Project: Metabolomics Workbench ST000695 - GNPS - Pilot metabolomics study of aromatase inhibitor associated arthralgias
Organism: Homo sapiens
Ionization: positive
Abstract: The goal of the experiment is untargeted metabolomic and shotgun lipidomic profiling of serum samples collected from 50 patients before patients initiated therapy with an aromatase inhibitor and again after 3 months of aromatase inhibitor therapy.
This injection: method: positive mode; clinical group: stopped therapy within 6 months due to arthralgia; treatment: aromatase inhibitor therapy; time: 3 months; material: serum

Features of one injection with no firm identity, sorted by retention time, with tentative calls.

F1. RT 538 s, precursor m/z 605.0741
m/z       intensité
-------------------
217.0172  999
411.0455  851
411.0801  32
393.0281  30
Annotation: Tentative formulas, best first: C18H27N2O17P2+ (score 0.24, explains 92%).

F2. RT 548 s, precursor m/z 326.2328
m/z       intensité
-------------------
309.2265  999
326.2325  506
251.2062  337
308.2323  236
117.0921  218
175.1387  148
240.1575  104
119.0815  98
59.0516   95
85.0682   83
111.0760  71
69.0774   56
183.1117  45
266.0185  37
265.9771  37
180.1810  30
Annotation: Ion formula probably C18H32NO4+. The call may need more than this one scan.

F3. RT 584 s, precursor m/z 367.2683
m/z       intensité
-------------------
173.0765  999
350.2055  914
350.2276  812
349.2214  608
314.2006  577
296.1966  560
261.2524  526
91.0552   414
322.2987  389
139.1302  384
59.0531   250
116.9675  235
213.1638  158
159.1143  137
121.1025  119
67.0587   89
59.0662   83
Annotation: Low-mass fragments fit 121.1025 C9H13+, 91.0552 C7H7+.

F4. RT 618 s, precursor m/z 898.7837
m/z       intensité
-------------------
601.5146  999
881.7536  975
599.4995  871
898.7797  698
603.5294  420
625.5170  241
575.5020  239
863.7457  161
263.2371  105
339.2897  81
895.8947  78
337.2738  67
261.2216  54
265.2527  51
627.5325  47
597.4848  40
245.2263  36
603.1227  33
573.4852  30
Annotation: The ion is C57H104NO6+.

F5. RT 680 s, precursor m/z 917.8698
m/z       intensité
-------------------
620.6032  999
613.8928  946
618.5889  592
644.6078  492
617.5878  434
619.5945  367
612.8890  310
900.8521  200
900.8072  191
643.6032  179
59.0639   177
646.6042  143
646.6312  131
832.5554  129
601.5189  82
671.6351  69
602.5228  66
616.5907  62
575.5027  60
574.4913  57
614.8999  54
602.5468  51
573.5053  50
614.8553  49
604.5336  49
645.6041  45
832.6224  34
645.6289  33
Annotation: Losses from the precursor: NH3 to 900.8521. Ion formula probably C59H114NO5+. What was isolated is the M+1 isotope of that ion.

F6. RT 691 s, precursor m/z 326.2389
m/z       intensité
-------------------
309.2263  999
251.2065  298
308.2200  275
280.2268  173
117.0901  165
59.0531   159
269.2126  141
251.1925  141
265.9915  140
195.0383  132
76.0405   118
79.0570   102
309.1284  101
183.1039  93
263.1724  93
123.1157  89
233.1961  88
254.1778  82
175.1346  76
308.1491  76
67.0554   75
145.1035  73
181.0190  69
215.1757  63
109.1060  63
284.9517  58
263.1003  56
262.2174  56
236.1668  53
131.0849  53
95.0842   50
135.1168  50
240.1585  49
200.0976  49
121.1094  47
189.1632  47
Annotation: Low-mass fragments fit 76.0405 C2H6NO2+, 67.0554 C5H7+.

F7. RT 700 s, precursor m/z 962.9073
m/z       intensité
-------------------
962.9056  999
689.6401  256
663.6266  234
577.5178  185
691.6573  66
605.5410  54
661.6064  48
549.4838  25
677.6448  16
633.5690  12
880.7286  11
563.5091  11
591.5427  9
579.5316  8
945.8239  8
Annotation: The ion is C61H120NO6+. Likely class: Glycerolipids.

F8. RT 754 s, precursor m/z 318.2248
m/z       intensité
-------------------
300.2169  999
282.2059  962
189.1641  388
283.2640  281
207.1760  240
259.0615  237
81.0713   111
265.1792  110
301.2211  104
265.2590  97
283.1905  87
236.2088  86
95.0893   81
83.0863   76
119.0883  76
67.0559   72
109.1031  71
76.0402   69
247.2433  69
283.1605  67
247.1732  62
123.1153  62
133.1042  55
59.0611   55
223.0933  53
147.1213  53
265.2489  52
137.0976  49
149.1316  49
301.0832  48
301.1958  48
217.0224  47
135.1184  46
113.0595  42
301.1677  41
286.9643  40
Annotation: Losses from the precursor: H2O to 300.2169, 2 H2O to 282.2059. Ion formula probably C16H32NO5+.

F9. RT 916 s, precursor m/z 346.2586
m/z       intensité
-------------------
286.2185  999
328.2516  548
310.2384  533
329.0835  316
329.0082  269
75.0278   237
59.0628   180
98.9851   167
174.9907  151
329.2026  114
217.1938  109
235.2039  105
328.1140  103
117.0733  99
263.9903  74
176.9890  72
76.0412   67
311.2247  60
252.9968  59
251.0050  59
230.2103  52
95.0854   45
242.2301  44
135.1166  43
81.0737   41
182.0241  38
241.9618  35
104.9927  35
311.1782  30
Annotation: Losses from the precursor: H2O to 328.2516, 2 H2O to 310.2384.

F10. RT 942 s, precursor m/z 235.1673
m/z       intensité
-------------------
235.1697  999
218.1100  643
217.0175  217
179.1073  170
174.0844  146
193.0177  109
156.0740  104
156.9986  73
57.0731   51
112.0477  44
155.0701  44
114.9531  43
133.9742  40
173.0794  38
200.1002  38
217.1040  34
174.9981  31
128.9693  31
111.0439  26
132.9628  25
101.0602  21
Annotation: Ion formula probably C15H23O2+. The call may need more than this one scan.

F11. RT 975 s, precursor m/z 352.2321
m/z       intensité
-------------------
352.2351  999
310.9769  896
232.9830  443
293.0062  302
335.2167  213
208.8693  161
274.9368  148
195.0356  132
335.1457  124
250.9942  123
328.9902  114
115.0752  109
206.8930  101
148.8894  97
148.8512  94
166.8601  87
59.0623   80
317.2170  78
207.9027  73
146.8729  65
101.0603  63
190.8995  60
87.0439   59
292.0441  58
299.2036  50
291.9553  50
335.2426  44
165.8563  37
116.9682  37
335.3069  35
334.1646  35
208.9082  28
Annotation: Ion formula probably C16H34NO7+. The call may need more than this one scan. Some main peaks are unassigned, so the spectrum may be mixed.

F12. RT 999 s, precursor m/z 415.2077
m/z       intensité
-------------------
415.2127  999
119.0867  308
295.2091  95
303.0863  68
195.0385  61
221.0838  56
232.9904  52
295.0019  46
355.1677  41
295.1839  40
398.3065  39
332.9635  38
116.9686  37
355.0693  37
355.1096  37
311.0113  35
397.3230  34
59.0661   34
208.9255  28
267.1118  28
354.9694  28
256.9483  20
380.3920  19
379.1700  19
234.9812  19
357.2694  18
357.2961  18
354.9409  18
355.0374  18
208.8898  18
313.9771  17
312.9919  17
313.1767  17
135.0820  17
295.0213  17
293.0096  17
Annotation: Ion formula probably C22H32NaO6+.

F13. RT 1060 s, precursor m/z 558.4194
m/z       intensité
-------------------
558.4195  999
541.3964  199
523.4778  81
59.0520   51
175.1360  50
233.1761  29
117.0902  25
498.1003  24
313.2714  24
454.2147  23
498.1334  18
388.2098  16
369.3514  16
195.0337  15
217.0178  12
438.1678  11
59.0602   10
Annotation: Losses from the precursor: NH3 to 541.3964. Low-mass fragments fit 59.0602 C2H7N2+.

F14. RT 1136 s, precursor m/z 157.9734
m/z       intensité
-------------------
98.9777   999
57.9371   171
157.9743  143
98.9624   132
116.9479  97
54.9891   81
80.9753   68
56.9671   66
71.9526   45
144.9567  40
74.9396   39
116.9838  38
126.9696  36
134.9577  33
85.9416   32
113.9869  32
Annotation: Likely inorganic or metal-containing ion.

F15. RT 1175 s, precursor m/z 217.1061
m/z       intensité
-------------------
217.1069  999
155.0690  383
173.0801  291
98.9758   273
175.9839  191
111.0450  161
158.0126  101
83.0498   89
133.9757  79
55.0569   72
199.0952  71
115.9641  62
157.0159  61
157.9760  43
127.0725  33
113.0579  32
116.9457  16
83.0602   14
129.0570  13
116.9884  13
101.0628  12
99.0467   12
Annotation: Ion formula probably C10H17O5+. The call may need more than this one scan.
